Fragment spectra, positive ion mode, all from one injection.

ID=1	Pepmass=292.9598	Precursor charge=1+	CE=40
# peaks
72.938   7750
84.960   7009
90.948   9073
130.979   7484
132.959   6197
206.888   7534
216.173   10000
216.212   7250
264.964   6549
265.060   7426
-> Likely inorganic or metal-containing ion. Retention 159 s.

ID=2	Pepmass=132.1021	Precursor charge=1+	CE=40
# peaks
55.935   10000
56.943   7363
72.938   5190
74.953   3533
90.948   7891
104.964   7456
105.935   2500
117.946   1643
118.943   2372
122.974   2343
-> Likely inorganic or metal-containing ion. Retention 161 s.

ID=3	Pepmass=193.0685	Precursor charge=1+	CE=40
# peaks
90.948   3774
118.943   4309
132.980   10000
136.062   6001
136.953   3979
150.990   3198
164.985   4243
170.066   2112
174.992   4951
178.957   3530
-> Unknown. The spectrum may be mixed. Retention 161 s.

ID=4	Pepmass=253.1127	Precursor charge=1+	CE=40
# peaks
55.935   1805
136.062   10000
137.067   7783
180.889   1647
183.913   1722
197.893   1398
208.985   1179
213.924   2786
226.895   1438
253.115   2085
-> Tentative composition C10H14N5O3+. What was isolated is the M+1 isotope of that ion. The spectrum may be mixed. Retention 164 s.

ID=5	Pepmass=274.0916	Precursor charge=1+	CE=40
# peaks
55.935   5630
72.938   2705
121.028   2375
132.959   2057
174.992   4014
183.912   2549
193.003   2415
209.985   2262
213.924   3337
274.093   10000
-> Tentative composition C10H13N5NaO3+. Another ion of the same compound would help confirm this. Some main peaks are unassigned, so the spectrum may be mixed. The spectrum may be mixed. Retention 165 s.

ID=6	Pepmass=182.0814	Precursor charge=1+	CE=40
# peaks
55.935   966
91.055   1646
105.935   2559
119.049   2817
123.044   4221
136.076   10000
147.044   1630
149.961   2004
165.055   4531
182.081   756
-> Likely Tyrosine, NC(Cc1ccc(O)cc1)C(=O)O (C9H11NO3, [M+H]+). Likely class: Carboxylic acids and derivatives. Retention 166 s.
Possible structures for C9H11NO3 [M+H]+ (probability): Tyrosine, NC(Cc1ccc(O)cc1)C(=O)O: 72%; other: 28%
Peak assignments: 182.081 = precursor; 165.055 = C9H9O3+ (loss of NH3); 147.044 = C9H7O2+ (loss of H2O + NH3); 136.076 = C8H10NO+ tyrosine immonium; 123.044 = C7H7O2+ (loss of C2H5NO); 119.049 = C8H7O+ (loss of CH5NO2); 91.055 = C7H7+ benzyl/tropylium

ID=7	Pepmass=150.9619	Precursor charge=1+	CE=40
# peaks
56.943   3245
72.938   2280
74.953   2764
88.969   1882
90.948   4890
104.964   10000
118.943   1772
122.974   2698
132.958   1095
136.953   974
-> Likely inorganic or metal-containing ion. The spectrum may be mixed. Retention 166 s.

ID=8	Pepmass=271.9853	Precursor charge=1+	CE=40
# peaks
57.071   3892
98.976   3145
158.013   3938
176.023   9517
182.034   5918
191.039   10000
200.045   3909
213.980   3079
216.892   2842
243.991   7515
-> Losses from the precursor: CO to 243.991. By mass alone: 57.071 C4H9+. The spectrum may be mixed. Retention 167 s.

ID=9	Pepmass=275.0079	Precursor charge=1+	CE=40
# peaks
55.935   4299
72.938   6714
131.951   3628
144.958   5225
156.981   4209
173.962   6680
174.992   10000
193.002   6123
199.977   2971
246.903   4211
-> Likely inorganic or metal-containing ion. The spectrum may be mixed. Retention 167 s.

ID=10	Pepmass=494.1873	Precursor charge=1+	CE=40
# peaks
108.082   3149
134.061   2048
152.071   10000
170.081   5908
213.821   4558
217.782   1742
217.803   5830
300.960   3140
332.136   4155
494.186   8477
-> Tentative composition C20H32NO13+. Retention 170 s.
Possible structures for C20H31NO13 [M+H]+ (probability): Cc1ncc(COC2OC(CO)C(OC3OC(CO)C(O)C(O)C3O)C(O)C2O)c(CO)c1O: 34%; Cc1ncc(COC2(COC3(CO)OC(CO)C(O)C3O)OC(CO)C(O)C2O)c(CO)c1O: 5%; Cc1ncc(CO)c(COC2OC(COC3OC(CO)C(O)C(O)C3O)C(O)C(O)C2O)c1O: 4%; other: 57%
Peak assignments: 494.186 = precursor; 332.136 = C14H22NO8+; 170.081 = C8H12NO3+; 152.071 = C8H10NO2+; 134.061 = C8H8NO+; 108.082 = C7H10N+

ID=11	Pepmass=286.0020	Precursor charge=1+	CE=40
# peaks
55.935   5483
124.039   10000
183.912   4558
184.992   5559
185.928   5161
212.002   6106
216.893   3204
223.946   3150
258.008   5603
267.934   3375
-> Losses from the precursor: CO to 258.008, C2H2O3 to 212.002. Formula candidates: C10H8NO7S+ (41% of fragment height). The spectrum may be mixed. Retention 170 s.

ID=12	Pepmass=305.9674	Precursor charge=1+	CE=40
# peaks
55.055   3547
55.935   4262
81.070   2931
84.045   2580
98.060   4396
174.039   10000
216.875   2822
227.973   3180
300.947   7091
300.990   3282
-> By mass alone: 98.060 C5H8NO+, 84.045 C4H6NO+, 81.070 C6H9+, 55.055 C4H7+. Commonly read as 84.045 (glutamate or glutamine fragment), though other structures fit. The spectrum may be mixed. Retention 170 s.

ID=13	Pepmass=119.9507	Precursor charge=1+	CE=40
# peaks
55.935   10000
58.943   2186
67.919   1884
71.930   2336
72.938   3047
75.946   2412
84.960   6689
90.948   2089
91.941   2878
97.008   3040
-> Likely inorganic or metal-containing ion. The spectrum may be mixed. Retention 172 s.

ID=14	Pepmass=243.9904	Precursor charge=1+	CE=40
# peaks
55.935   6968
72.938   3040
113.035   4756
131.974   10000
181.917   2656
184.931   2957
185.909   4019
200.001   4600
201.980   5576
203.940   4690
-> Likely inorganic or metal-containing ion. Retention 173 s.

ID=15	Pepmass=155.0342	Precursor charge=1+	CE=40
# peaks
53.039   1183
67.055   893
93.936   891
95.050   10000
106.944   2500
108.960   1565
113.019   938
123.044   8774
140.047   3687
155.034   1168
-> Ion C7H7O4+, likely [M+H]+ of C7H6O4; structure open. The spectrum may be mixed. Retention 174 s.

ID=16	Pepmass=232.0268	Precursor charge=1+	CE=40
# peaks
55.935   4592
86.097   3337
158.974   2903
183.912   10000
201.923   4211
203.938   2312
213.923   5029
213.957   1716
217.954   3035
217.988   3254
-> Likely inorganic or metal-containing ion. The spectrum may be mixed. Retention 174 s.

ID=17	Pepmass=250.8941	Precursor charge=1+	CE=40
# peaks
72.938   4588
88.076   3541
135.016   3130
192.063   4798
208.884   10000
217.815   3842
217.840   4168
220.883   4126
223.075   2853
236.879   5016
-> Likely inorganic or metal-containing ion. The spectrum may be mixed. Retention 175 s.

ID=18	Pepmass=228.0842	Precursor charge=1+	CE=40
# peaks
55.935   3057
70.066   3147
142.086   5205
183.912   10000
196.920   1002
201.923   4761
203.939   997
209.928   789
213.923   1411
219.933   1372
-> By mass alone: 70.066 C4H8N+. Commonly read as 70.066 (proline immonium), though other structures fit. The spectrum may be mixed. Retention 175 s.

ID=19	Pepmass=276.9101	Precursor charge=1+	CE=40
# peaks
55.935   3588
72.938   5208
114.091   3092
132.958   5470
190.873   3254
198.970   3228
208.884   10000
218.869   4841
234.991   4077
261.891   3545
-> Likely inorganic or metal-containing ion. The spectrum may be mixed. Retention 176 s.

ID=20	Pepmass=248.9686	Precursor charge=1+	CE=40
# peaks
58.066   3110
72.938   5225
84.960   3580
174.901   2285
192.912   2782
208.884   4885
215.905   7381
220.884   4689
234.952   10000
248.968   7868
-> Likely inorganic or metal-containing ion. The spectrum may be mixed. Retention 177 s.

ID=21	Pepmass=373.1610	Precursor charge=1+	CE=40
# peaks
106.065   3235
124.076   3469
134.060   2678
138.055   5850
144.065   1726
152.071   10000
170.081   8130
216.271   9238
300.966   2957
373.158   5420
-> Losses from the precursor: C8H13NO5 to 170.081. By mass alone: 152.071 C8H10NO2+, 124.076 C7H10NO+, 106.065 C7H8N+. Retention 177 s.

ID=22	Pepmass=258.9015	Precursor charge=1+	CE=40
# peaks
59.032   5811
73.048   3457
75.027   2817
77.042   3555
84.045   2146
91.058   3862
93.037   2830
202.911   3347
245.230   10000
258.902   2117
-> Unknown. The spectrum may be mixed. Retention 177 s.

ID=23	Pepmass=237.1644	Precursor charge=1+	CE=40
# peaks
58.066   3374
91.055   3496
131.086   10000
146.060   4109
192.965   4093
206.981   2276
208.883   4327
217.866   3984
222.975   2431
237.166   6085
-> By mass alone: 131.086 C10H11+, 91.055 C7H7+, 58.066 C3H8N+. Commonly read as 91.055 (benzyl or tropylium), though other structures fit. The spectrum may be mixed. Retention 179 s.

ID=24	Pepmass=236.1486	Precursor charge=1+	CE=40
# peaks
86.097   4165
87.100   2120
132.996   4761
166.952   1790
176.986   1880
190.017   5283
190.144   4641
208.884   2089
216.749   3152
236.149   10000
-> Losses from the precursor: CH2O2 to 190.144. By mass alone: 86.097 C5H12N+. Commonly read as 86.097 (leucine or isoleucine immonium), though other structures fit. The spectrum may be mixed. Retention 181 s.

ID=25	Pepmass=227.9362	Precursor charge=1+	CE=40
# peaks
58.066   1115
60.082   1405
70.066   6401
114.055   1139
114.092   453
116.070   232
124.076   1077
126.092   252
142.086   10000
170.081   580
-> Unassigned. Retention 181 s.

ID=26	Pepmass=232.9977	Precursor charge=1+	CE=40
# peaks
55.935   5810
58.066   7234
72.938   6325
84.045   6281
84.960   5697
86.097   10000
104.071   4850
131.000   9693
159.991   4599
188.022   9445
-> By mass alone: 84.045 C4H6NO+. Commonly read as 84.045 (glutamate or glutamine fragment), though other structures fit. The spectrum may be mixed. Retention 181 s.

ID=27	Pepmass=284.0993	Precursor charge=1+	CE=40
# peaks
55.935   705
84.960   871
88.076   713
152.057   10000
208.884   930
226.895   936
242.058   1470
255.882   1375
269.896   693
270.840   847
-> Ion C10H14N5O5+, likely [M+H]+ of C10H13N5O5; structure open. This scan alone may not settle the call. The spectrum may be mixed. Retention 182 s.
Possible structures for C10H13N5O5 [M+H]+ (probability): Crotonoside, Nc1nc(O)nc2c1ncn2C1OC(CO)C(O)C1O: 30%; Guanosine, Nc1nc2c(ncn2C2OC(CO)C(O)C2O)c(=O)[nH]1: 11%; OCC1OC(n2cnc3c(NO)ncnc32)C(O)C1O: 3%; other: 56%
Peak assignments: 152.057 = C5H6N5O+; 88.076 = C4H10NO+

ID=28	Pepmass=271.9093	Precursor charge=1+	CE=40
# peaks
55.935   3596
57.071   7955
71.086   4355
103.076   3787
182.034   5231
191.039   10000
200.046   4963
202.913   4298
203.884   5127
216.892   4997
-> Likely inorganic or metal-containing ion. This scan alone may not settle the call. The spectrum may be mixed. Retention 182 s.

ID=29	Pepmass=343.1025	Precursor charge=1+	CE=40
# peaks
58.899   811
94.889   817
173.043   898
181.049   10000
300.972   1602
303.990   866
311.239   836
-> Tentative composition C15H19O9+. This scan alone may not settle the call. Retention 182 s.
Peak assignments: 181.049 = C9H9O4+

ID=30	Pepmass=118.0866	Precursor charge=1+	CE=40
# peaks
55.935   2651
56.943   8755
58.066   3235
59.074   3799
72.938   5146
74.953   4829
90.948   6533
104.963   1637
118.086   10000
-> Likely inorganic or metal-containing ion. Retention 182 s.

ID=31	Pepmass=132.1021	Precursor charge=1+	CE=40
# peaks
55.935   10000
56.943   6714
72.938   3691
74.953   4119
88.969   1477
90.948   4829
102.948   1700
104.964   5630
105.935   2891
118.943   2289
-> Likely inorganic or metal-containing ion. Retention 182 s.

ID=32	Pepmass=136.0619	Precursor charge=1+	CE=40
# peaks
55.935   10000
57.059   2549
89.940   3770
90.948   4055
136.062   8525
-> Tentative composition C5H6N5+. Possibly formed in the source. Some main peaks are unassigned, so the spectrum may be mixed. Retention 182 s.

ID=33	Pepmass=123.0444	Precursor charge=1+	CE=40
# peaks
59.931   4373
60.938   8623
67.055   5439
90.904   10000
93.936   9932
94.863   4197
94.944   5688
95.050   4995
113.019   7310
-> Composition C7H7O2+; not identified further. Possibly formed in the source. Some main peaks are unassigned, so the spectrum may be mixed. Retention 182 s.

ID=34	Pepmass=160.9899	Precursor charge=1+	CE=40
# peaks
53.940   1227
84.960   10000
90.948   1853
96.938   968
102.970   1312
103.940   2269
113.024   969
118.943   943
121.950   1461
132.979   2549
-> Likely inorganic or metal-containing ion. The spectrum may be mixed. Retention 182 s.

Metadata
Species: Triticum aestivum
MS platform: Thermo Q Exactive HF-X Orbitrap
Sample metadata: extract: 80% methanol; material: grain; method: positive polarity, C18; strain: Zhengmai 7698; chromatography: Reversed phase; Thermo Hypersil GOLD C18 (100 x 2.1mm, 1.9um); cultivar: ZM7698
Project: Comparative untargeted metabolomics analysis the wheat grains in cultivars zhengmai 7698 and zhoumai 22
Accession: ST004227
